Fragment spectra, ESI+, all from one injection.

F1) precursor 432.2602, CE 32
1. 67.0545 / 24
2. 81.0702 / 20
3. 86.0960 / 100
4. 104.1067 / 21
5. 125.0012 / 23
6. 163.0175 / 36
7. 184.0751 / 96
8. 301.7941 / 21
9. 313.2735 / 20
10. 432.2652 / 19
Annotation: Small ions: 104.1067 C5H14NO+, 86.0960 C5H12N+, 81.0702 C6H9+, 67.0545 C5H7+. Often a marker: 104.1067 (choline); isomers are possible. Retention 18.2 min.

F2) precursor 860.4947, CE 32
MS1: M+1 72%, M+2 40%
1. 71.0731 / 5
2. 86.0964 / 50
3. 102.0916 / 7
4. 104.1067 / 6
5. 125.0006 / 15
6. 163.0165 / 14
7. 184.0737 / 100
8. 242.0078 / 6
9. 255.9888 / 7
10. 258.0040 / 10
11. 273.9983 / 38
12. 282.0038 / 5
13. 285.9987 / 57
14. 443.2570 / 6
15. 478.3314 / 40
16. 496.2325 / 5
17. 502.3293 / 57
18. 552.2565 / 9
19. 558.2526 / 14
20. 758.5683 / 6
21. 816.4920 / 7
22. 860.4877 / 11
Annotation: Small ions: 104.1067 C5H14NO+, 102.0916 C5H12NO+, 86.0964 C5H12N+. Retention 18.2 min.

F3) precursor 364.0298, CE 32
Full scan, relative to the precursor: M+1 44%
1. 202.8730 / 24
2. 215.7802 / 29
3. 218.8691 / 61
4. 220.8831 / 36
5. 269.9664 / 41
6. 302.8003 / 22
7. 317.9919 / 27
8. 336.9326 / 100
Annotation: Reads as inorganic or metal-containing ion. Confidence 0.80. Retention 18.2 min.

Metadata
Species: Homo sapiens
Mass spectrometer: Thermo Q Exactive HF-X Orbitrap
Study design: Pilot study testing the feasibility of untargeted metabolomics on human seminal plasma from a cohort on environmental effects on sperm and development. Samples are grouped by semen quality and live birth outcome, alongside NIST plasma reference material and pooled QC samples.
This injection: run type: standard; material: NIST SRM 1950 blood plasma; chromatography: Reversed phase; Acquity UPLC HSS T3 C18 (100 x 2.1mm, 1.8um)
Title: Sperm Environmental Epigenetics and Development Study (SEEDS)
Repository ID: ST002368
